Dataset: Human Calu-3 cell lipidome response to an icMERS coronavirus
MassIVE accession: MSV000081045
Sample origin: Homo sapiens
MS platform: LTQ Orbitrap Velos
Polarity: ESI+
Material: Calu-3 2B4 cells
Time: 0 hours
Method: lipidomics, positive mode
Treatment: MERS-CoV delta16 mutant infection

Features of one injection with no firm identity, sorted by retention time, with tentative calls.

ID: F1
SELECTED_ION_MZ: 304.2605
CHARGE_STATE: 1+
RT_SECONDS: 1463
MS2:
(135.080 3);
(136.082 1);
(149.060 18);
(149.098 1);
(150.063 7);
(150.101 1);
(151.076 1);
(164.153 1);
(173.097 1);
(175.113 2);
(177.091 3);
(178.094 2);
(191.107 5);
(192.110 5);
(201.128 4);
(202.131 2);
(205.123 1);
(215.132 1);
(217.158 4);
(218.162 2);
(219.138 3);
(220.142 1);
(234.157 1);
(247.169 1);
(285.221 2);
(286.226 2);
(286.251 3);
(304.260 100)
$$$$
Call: The ion is C18H35NNaO+. This ion alone may not settle the call.

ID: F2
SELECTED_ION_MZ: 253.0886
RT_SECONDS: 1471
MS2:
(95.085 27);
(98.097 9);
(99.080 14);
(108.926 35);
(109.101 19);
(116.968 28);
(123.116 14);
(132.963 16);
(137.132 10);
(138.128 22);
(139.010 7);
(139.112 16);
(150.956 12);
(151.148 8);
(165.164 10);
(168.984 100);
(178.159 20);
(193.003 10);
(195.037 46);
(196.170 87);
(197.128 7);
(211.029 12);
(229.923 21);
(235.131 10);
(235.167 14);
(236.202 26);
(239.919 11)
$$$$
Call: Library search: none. Formula: undetermined. By mass alone: 139.112 C9H15O+, 109.101 C8H13+, 95.085 C7H11+.

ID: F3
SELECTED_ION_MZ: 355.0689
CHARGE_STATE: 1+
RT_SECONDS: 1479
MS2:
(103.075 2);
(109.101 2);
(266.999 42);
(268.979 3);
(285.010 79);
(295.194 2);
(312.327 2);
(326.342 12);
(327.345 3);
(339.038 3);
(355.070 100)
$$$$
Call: Likely siloxane background ion.

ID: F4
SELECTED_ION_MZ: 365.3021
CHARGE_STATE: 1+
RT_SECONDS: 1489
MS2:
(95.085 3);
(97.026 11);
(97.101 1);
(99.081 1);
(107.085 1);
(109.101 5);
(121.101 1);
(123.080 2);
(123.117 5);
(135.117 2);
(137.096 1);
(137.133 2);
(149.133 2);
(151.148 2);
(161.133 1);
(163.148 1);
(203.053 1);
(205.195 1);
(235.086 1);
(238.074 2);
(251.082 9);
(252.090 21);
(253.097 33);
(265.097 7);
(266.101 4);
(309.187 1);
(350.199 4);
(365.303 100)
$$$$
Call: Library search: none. Formula: undetermined. By mass alone: 151.148 C11H19+, 137.133 C10H17+, 123.117 C9H15+, 109.101 C8H13+, 95.085 C7H11+.

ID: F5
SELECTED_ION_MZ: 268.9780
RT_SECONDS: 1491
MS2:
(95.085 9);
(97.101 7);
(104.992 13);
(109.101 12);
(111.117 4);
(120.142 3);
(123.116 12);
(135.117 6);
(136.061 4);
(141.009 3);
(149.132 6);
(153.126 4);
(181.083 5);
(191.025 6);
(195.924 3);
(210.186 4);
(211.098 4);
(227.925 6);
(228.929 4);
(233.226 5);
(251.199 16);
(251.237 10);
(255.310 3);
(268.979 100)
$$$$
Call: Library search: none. Formula: undetermined.

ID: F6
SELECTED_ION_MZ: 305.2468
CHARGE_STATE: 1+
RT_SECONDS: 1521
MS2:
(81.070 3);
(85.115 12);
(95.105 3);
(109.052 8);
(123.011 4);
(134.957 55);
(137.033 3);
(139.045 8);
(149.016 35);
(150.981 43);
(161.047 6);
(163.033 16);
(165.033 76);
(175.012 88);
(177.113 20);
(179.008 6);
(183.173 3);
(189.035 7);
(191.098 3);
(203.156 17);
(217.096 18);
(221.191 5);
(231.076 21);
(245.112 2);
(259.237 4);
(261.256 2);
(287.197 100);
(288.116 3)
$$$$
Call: The ion is C20H33O2+. This scan alone may not settle the call. Much of the strong signal is not assigned to this ion.

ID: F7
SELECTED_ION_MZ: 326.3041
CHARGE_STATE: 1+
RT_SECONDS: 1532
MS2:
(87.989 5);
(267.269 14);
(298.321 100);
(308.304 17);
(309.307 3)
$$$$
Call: Ion formula probably C20H40NO2+. Much of the strong signal is not assigned to this ion.

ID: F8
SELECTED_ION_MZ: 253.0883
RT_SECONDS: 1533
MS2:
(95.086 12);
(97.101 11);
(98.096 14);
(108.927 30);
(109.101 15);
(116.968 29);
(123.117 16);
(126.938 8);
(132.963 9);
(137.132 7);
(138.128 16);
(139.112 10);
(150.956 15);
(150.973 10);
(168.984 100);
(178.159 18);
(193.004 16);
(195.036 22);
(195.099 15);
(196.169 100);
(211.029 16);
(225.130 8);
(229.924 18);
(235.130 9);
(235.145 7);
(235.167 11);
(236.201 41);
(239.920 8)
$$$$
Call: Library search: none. Formula: undetermined. By mass alone: 139.112 C9H15O+, 123.117 C9H15+, 109.101 C8H13+, 97.101 C7H13+, 95.086 C7H11+.

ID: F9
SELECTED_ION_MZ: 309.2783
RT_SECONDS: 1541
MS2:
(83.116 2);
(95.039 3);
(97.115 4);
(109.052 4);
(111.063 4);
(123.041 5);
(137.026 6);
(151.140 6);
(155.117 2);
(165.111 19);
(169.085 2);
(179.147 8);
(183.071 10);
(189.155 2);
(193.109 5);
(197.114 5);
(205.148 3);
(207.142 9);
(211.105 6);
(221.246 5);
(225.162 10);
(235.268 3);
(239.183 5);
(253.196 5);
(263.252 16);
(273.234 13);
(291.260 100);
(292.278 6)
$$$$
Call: The ion is C20H37O2+. This scan alone may not settle the call. Much of the strong signal is not assigned to this ion.

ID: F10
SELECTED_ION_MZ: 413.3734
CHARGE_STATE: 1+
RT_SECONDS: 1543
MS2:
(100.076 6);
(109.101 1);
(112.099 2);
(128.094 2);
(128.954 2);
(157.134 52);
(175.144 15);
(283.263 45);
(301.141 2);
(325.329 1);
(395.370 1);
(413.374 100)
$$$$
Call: Ion formula probably C24H49N2O3+.
Annotated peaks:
- 413.374 = C24H49N2O3+ (precursor)
- 283.263 = C18H35O2+ loss of C6H14N2O
- 175.144 = C8H19N2O2+
- 157.134 = C8H17N2O+
- 100.076 = C5H10NO+

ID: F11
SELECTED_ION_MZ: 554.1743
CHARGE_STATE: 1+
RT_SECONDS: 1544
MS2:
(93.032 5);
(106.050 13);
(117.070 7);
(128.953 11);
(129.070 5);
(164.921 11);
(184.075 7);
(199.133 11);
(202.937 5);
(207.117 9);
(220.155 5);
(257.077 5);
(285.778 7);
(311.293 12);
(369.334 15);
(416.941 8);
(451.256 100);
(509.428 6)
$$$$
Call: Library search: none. Formula: undetermined. By mass alone: 129.070 C10H9+, 117.070 C9H9+, 106.050 C3H8NO3+.

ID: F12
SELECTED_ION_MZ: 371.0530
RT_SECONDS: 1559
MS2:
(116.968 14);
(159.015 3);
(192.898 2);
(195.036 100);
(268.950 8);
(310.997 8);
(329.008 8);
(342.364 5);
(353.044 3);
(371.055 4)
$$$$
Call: Likely metal adduct ion.

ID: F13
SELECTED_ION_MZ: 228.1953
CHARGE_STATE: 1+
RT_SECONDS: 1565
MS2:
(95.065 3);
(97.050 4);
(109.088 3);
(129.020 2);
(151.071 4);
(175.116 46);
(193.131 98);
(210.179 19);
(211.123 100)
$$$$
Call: The ion is C13H26NO2+. This scan alone may not settle the call. Much of the strong signal is not assigned to this ion.

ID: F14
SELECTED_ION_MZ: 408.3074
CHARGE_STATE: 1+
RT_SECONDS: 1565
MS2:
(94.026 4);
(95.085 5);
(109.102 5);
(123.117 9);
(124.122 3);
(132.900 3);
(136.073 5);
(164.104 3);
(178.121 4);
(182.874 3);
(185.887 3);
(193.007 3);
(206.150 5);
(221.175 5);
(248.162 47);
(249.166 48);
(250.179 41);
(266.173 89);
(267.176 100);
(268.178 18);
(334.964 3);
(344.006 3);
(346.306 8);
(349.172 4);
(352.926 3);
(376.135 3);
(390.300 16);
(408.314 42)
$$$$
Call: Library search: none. Formula: undetermined. Neutral losses: H2O to 390.300. By mass alone: 123.117 C9H15+.

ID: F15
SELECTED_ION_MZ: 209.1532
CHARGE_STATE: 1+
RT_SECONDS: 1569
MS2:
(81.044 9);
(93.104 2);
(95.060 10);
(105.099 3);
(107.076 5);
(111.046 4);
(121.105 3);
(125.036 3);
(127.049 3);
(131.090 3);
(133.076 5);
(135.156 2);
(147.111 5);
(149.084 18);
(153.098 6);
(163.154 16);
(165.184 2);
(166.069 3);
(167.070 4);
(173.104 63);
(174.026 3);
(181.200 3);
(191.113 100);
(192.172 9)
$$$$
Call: The ion is C13H21O2+. This scan alone may not settle the call. Much of the strong signal is not assigned to this ion.

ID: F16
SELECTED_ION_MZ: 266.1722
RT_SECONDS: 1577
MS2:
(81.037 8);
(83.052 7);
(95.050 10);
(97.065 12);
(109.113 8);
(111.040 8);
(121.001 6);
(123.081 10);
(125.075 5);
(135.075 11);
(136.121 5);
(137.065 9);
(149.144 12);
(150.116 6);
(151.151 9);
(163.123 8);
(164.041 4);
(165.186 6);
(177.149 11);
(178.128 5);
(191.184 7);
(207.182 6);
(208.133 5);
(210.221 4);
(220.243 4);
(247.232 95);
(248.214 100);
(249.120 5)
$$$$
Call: Ion formula probably C13H25NNaO3+. This ion alone may not settle the call. Much of the strong signal is not assigned to this ion.

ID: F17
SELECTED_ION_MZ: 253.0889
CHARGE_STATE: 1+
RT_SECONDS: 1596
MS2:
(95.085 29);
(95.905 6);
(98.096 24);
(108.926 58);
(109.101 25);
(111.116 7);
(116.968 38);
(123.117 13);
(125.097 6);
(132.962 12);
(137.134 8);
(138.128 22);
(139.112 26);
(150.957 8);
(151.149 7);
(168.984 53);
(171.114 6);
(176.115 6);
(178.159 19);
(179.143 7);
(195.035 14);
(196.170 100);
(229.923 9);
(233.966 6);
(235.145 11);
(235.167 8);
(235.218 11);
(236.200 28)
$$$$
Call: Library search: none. Formula: undetermined. By mass alone: 139.112 C9H15O+, 125.097 C8H13O+, 123.117 C9H15+, 111.116 C8H15+, 109.101 C8H13+, 95.085 C7H11+.

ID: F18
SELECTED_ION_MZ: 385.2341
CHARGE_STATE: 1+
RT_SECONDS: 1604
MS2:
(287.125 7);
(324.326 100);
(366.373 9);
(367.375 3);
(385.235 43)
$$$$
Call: Ion formula probably C22H34NaO4+. This scan alone may not settle the call.

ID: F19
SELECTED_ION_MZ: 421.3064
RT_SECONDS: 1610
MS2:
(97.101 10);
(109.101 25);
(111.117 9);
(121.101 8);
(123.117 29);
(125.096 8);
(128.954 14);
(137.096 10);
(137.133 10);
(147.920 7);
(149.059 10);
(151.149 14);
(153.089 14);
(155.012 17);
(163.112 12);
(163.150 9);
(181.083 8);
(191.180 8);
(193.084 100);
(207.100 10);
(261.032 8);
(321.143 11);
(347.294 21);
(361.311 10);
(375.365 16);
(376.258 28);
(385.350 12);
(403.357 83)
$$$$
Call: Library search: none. Formula: undetermined. By mass alone: 151.149 C11H19+, 137.133 C10H17+, 123.117 C9H15+, 121.101 C9H13+, 111.117 C8H15+, 109.101 C8H13+, 97.101 C7H13+.
